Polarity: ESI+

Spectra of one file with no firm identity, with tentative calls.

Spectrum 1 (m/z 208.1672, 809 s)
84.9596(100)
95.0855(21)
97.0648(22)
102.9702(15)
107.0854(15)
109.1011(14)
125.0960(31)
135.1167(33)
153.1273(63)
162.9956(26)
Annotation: Ion formula C11H23NNaO+; adduct and structure open. Another ion of the same compound would help confirm this.
Peak assignments: 153.1273 C10H17O+ (CH6NNa lost); 135.1167 C10H15+ (CH8NNaO lost); 125.0960 C8H13O+ (C3H10NNa lost); 109.1011 C8H13+ (C3H10NNaO lost); 107.0854 C8H11+ (C3H12NNaO lost); 97.0648 C6H9O+ (C5H14NNa lost); 95.0855 C7H11+ (C4H12NNaO lost)

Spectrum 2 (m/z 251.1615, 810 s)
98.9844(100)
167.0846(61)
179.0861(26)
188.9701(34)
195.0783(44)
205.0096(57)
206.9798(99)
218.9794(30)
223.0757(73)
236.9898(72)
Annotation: No confident formula. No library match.

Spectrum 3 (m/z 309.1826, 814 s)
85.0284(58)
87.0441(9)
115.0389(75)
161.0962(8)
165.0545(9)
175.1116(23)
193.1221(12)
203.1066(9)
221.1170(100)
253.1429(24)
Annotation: Tentative composition C16H30KO3+. Another ion of the same compound would help confirm this. Some main peaks are unassigned, so the spectrum may be mixed.

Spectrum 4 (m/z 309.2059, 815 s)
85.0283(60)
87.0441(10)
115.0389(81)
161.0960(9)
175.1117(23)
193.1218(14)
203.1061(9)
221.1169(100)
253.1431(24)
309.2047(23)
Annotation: Likely formula C18H28O4 ([M+H]+, ion C18H29O4+).
Peak assignments: 309.2047 C18H29O4+ precursor; 253.1431 C14H21O4+ (C4H8 lost); 221.1169 C13H17O3+ (C5H12O lost); 193.1218 C12H17O2+ (C6H12O2 lost); 175.1117 C12H15O+ (C6H14O3 lost); 161.0960 C11H13O+ (C7H16O3 lost); 115.0389 C5H7O3+ (C13H22O lost); 87.0441 C4H7O2+; 85.0283 C4H5O2+

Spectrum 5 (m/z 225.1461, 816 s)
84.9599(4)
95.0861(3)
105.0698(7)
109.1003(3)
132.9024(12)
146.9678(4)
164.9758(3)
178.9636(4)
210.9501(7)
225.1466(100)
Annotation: No confident formula. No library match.

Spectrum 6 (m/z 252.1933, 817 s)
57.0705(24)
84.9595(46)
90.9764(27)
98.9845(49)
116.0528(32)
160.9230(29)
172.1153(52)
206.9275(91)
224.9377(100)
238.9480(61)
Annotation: No confident formula. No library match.

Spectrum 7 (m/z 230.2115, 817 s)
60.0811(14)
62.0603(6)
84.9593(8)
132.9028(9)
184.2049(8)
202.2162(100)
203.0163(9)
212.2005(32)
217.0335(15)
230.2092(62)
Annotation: Losses from the precursor: H2O to 212.2005, CO to 202.2162. Formula candidates: C13H28NO2+ 0.92. Top candidate: [M+H]+ of C13H27NO2. If C13H28NO2+: fragments: 212.2005 C13H26NO+, 202.2162 C12H28NO+, 184.2049 C12H26N+, 62.0603 C2H8NO+, 60.0811 C3H10N+. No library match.

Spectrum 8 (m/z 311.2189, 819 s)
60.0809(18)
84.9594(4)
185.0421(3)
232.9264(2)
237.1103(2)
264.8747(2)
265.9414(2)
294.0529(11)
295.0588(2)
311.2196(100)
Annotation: By mass alone: 60.0809 C3H10N+. No confident formula. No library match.

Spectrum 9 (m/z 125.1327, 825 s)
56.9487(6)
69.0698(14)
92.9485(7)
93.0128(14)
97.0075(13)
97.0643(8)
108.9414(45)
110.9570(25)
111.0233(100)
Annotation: Losses from the precursor: C4H8 to 69.0698. By mass alone: 69.0698 C5H9+. No confident formula. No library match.

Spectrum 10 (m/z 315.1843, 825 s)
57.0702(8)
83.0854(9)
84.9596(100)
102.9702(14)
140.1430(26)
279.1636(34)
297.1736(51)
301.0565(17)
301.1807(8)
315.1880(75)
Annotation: Losses from the precursor: H2O to 297.1736, 2 H2O to 279.1636. By mass alone: 140.1430 C9H18N+, 83.0854 C6H11+, 57.0702 C4H9+. No confident formula. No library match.

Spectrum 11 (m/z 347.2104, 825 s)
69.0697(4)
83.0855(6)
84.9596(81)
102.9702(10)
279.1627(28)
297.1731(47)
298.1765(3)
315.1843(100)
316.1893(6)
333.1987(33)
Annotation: Losses from the precursor: CH4O to 315.1843. By mass alone: 83.0855 C6H11+. No confident formula. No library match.

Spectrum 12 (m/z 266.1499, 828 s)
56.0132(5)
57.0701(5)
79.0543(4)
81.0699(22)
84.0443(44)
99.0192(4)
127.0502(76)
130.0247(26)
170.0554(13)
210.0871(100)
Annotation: Likely formula C13H19N3O3 ([M+H]+, ion C13H20N3O3+).
Ranked candidates for C13H19N3O3 [M+H]+: C=CCn1c(=O)n(CC=C)c(=O)n(C(C)(C)C)c1=O (in silico) (0.10); 1-butyl-3,5-bis(prop-2-enyl)-1,3,5-triazinane-2,4,6-trione, C=CCn1c(=O)n(CC=C)c(=O)n(CCCC)c1=O (0.04); not listed (0.86)
Peak assignments: 210.0871 C9H12N3O3+ (C4H8 lost); 170.0554 C6H8N3O3+ (C7H12 lost); 130.0247 C3H4N3O3+ (C10H16 lost); 127.0502 C5H7N2O2+ (C8H13NO lost); 84.0443 C4H6NO+ (C9H14N2O2 lost); 81.0699 C6H9+ (C7H11N3O3 lost); 79.0543 C6H7+ (C7H13N3O3 lost); 57.0701 C4H9+; 56.0132 C2H2NO+

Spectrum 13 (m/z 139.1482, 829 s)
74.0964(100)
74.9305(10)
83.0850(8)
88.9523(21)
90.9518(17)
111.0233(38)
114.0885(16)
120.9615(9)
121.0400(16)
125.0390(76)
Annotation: By mass alone: 83.0850 C6H11+. No confident formula. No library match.

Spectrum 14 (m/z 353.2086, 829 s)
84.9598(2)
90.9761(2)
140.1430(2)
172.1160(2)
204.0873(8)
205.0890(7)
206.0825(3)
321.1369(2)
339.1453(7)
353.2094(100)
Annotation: By mass alone: 140.1430 C9H18N+. No confident formula. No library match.

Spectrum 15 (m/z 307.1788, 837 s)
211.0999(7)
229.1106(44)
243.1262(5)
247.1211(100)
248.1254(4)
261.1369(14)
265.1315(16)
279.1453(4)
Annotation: Likely metal adduct ion.

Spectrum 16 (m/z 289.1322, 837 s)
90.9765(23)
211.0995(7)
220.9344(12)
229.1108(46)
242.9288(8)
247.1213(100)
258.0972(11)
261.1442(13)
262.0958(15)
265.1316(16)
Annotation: Losses from the precursor: C2H2O to 247.1213, C2H4O2 to 229.1108. No confident formula. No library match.

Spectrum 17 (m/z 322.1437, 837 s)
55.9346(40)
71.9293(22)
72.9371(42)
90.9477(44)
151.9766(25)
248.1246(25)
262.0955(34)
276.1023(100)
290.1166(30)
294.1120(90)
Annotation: Tentative composition C20H20NO3+. Some main peaks are unassigned, so the spectrum may be mixed.

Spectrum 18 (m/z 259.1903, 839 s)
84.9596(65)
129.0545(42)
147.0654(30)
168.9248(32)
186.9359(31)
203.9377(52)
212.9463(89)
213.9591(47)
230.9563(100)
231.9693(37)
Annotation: Likely formula C14H26O4 ([M+H]+, ion C14H27O4+). Some main peaks are unassigned, so the spectrum may be mixed.

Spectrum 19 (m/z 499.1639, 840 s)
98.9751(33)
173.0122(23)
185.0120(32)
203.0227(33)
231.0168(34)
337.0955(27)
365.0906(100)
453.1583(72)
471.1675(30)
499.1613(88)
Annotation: Losses from the precursor: CO to 471.1675, CH2O2 to 453.1583. No confident formula. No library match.

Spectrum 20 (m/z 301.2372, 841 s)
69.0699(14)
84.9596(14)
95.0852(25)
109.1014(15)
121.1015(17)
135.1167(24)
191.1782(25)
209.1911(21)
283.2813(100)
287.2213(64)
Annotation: Likely formula C17H32O4 ([M+H]+, ion C17H33O4+).

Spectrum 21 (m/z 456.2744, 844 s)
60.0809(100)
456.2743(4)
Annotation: Tentative composition C27H38NO5+.
Peak assignments: 456.2743 C27H38NO5+ precursor; 60.0809 C3H10N+

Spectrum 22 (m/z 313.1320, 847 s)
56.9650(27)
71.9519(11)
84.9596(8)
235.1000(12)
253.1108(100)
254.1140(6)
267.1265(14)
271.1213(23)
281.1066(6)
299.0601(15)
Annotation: Losses from the precursor: C2H2O to 271.1213, CH2O2 to 267.1265, C2H4O2 to 253.1108. No confident formula. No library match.

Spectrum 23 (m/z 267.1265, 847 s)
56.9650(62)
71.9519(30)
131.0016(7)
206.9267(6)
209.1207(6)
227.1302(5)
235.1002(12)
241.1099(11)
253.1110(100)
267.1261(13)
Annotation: Probably not a sample metabolite as such: calcium adduct ion, CaC13H23O3+.

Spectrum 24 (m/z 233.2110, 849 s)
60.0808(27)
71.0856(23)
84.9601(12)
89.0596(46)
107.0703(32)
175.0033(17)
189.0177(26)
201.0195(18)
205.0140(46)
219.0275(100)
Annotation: Tentative composition C13H29O3+.

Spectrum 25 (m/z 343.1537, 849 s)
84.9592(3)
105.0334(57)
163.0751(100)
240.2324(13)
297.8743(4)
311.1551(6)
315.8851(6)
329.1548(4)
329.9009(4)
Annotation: Formula candidates: C20H23O5+ 0.72. If C20H23O5+: main product ions: 163.0751 C10H11O2+, 105.0334 C7H5O+. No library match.

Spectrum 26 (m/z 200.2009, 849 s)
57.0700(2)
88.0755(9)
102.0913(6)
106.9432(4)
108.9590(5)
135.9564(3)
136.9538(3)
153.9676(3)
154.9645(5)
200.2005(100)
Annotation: Likely formula C12H25NO ([M+H]+, ion C12H26NO+).

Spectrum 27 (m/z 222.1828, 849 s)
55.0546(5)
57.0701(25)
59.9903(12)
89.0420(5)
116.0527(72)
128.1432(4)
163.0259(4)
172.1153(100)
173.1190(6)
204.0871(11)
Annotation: Ion formula C12H25NNaO+; adduct and structure open. Another ion of the same compound would help confirm this. Some main peaks are unassigned, so the spectrum may be mixed.

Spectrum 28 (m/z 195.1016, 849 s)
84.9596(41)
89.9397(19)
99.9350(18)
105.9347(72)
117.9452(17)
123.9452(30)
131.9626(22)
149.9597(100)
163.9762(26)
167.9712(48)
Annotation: Likely inorganic or metal-containing ion.

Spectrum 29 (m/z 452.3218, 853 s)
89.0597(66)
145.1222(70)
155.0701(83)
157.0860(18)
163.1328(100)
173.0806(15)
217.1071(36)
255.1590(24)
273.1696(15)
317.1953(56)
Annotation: [M+NH4]+ of C22H42O8, probably Bis[2-(2-butoxyethoxy)ethyl] hexandioate, CCCCOCCOCCOC(=O)CCCCC(=O)OCCOCCOCCCC.
Ranked candidates for C22H42O8 [M+NH4]+: Bis[2-(2-butoxyethoxy)ethyl] hexandioate, CCCCOCCOCCOC(=O)CCCCC(=O)OCCOCCOCCCC (0.70); bis[2-(2-butoxyethoxy)ethyl] 2-propylpropanedioate, CCCCOCCOCCOC(=O)C(CCC)C(=O)OCCOCCOCCCC (0.03); not listed (0.27)
Peak assignments: 217.1071 C10H17O5+; 173.0806 C8H13O4+; 163.1328 C8H19O3+; 157.0860 C8H13O3+; 155.0701 C8H11O3+; 145.1222 C8H17O2+; 89.0597 C4H9O2+

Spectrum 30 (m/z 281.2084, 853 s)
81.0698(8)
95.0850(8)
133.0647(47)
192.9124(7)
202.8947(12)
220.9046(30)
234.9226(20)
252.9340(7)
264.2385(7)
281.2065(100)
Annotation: By mass alone: 81.0698 C6H9+. No confident formula. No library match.

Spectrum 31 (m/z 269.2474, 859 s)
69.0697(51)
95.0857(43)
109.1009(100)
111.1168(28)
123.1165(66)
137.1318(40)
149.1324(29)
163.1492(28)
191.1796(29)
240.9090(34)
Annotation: Likely formula C17H32O2 ([M+H]+, ion C17H33O2+).
Ranked candidates for C17H32O2 [M+H]+: CC(O)CC1C(C)(O)CCC2C(C)(C)CCCC21C (0.16); not listed (0.84)
Peak assignments: 191.1796 C14H23+ (C3H10O2 lost); 137.1318 C10H17+ (C7H16O2 lost); 123.1165 C9H15+ (C8H18O2 lost); 111.1168 C8H15+ (C9H18O2 lost); 109.1009 C8H13+ (C9H20O2 lost); 95.0857 C7H11+ (C10H22O2 lost); 69.0697 C5H9+

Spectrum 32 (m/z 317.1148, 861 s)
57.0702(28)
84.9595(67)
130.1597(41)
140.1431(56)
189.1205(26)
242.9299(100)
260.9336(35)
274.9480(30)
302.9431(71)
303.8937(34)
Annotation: By mass alone: 140.1431 C9H18N+, 57.0702 C4H9+. No confident formula. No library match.

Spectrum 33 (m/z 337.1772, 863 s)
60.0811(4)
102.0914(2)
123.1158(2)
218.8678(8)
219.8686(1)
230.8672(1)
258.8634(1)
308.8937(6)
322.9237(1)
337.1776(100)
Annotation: By mass alone: 102.0914 C5H12NO+, 60.0811 C3H10N+. No confident formula. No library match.

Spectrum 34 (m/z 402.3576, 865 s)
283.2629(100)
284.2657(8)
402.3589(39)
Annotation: Likely 2-hexadecanoyloxyethyl-bis(2-hydroxyethyl)-methylazanium, CCCCCCCCCCCCCCCC(=O)OCC[N+](C)(CCO)CCO or a close isomer (C23H48NO4, [M]+).
Ranked candidates: 2-hexadecanoyloxyethyl-bis(2-hydroxyethyl)-methylazanium, CCCCCCCCCCCCCCCC(=O)OCC[N+](C)(CCO)CCO as [M]+ (0.70); 2-[2-[2-(methylamino)ethoxy]ethoxy]ethyl hexadecanoate, CCCCCCCCCCCCCCCC(=O)OCCOCCOCCNC as [M+H]+ (0.05); not listed (0.25)
Peak assignments: 402.3589 C23H48NO4+ precursor; 283.2629 C18H35O2+ (C5H13NO2 lost)
